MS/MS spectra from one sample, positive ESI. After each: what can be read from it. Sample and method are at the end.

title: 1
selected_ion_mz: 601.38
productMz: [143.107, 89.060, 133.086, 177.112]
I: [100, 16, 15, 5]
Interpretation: Fragments with one fitting formula: 143.107 C8H15O2+, 89.060 C4H9O2+. Possible markers: 89.060 (polyethylene glycol unit). Observed at 5.0 min.

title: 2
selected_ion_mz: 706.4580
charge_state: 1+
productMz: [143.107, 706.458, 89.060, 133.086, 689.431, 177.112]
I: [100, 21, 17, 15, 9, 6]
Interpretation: Fragments with one fitting formula: 143.107 C8H15O2+, 89.060 C4H9O2+. Possible markers: 89.060 (polyethylene glycol unit). Observed at 5.0 min.

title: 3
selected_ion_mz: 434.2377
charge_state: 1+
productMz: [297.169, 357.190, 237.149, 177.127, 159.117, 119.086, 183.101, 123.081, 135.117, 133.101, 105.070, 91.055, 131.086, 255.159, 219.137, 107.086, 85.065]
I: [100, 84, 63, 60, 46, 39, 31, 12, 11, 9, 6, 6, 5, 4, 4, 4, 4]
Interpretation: Fragments with one fitting formula: 159.117 C12H15+, 135.117 C10H15+, 123.081 C8H11O+, 119.086 C9H11+, 105.070 C8H9+, 91.055 C7H7+. Observed at 5.0 min.

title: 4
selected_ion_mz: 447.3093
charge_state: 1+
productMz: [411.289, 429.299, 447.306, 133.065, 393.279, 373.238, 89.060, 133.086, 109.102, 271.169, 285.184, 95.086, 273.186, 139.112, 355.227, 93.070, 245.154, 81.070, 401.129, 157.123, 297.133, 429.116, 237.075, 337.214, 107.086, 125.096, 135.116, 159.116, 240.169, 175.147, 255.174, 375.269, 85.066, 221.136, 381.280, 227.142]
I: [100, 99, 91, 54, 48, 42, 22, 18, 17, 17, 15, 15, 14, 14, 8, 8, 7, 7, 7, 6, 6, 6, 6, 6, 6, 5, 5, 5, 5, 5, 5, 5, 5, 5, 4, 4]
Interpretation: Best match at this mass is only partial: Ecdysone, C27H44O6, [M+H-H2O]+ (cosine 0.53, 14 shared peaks). Fragments with one fitting formula: 157.123 C9H17O2+, 125.096 C8H13O+, 109.102 C8H13+, 107.086 C8H11+, 95.086 C7H11+, 93.070 C7H9+, 89.060 C4H9O2+, 81.070 C6H9+. Possible markers: 89.060 (polyethylene glycol unit). Observed at 5.0 min.

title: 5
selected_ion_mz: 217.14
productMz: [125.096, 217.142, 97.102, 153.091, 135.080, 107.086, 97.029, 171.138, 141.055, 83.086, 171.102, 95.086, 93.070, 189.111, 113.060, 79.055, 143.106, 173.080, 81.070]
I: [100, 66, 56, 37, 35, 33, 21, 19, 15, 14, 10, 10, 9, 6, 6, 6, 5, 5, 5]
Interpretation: No confident match or formula. Observed at 5.0 min.

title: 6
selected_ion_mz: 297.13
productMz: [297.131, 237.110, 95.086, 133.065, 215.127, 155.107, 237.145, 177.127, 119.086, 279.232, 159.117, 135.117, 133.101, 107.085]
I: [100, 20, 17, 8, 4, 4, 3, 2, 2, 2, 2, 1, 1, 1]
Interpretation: Fragments with one fitting formula: 159.117 C12H15+, 135.117 C10H15+, 119.086 C9H11+, 95.086 C7H11+. Observed at 5.0 min.

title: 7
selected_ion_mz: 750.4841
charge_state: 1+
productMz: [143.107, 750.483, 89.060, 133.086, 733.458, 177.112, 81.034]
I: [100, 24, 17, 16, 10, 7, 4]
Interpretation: Fragments with one fitting formula: 143.107 C8H15O2+, 89.060 C4H9O2+. Possible markers: 89.060 (polyethylene glycol unit). Observed at 5.0 min.

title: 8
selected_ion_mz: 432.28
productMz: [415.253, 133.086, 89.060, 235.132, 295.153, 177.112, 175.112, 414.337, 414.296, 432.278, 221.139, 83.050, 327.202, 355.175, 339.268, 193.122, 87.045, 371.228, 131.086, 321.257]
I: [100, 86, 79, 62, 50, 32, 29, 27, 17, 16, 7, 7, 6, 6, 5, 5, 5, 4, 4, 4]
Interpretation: Fragments with one fitting formula: 89.060 C4H9O2+, 83.050 C5H7O+. Possible markers: 89.060 (polyethylene glycol unit). Observed at 5.1 min.

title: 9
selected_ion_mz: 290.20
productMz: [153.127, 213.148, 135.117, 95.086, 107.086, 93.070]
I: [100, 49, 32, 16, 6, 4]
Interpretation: Fragments with one fitting formula: 95.086 C7H11+. Observed at 5.1 min.

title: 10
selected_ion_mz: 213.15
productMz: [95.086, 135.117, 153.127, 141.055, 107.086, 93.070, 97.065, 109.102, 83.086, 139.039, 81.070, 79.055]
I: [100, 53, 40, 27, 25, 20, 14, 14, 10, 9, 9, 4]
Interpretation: Fragments with one fitting formula: 153.127 C10H17O+, 141.055 C7H9O3+, 135.117 C10H15+, 109.102 C8H13+, 107.086 C8H11+, 97.065 C6H9O+, 95.086 C7H11+, 93.070 C7H9+, 83.086 C6H11+, 81.070 C6H9+. Observed at 5.1 min.

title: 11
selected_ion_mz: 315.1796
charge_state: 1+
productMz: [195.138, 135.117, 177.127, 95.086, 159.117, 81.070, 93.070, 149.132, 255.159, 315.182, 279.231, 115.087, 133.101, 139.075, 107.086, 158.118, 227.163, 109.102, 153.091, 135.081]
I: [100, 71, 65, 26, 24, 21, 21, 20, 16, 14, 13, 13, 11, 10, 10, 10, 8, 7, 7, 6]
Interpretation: Fragments with one fitting formula: 159.117 C12H15+, 158.118 C8H16NO2+, 149.132 C11H17+, 135.117 C10H15+, 135.081 C9H11O+, 115.087 C5H11N2O+, 109.102 C8H13+, 107.086 C8H11+, 95.086 C7H11+, 93.070 C7H9+, 81.070 C6H9+. Observed at 5.1 min.

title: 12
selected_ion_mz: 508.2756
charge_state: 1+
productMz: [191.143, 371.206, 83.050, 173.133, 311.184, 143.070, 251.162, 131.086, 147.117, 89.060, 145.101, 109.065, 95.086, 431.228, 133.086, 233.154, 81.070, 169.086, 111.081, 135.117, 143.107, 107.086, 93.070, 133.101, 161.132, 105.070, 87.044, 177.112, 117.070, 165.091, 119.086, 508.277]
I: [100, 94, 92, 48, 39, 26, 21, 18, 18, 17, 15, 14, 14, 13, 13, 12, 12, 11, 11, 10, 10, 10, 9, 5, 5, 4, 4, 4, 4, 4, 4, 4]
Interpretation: Fragments with one fitting formula: 173.133 C13H17+, 147.117 C11H15+, 145.101 C11H13+, 143.070 C7H11O3+, 135.117 C10H15+, 131.086 C10H11+, 111.081 C7H11O+, 109.065 C7H9O+, 107.086 C8H11+, 95.086 C7H11+, 93.070 C7H9+, 89.060 C4H9O2+, 83.050 C5H7O+, 81.070 C6H9+. Possible markers: 89.060 (polyethylene glycol unit). Observed at 5.1 min.

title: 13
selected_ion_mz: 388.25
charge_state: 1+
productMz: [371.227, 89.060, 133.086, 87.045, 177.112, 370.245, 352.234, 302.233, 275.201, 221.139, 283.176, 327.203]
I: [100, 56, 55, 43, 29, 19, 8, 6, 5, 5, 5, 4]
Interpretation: Fragments with one fitting formula: 89.060 C4H9O2+, 87.045 C4H7O2+. Possible markers: 89.060 (polyethylene glycol unit). Observed at 5.2 min.

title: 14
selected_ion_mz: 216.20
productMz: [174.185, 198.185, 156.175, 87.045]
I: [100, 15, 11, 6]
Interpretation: No annotation. Observed at 5.2 min.

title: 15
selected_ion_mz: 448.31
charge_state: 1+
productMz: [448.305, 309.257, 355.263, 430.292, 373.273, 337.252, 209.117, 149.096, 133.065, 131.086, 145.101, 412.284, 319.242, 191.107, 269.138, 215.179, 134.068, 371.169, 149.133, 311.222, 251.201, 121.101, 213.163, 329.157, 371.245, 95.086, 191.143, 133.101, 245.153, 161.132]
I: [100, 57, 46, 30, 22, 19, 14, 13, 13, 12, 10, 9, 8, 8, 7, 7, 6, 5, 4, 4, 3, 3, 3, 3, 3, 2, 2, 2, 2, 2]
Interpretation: Fragments with one fitting formula: 149.133 C11H17+, 145.101 C11H13+, 131.086 C10H11+, 121.101 C9H13+. Observed at 5.2 min.

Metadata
Organism or sample type: Homo sapiens
Mass spectrometer: Q Exactive
Study design: Fecal samples from participants of a citizen-science gut microbiome project (American Gut and UK gut) were analysed by mass spectrometry.
Material: feces
Method: Q Exactive
Title: AMG SeedGrant
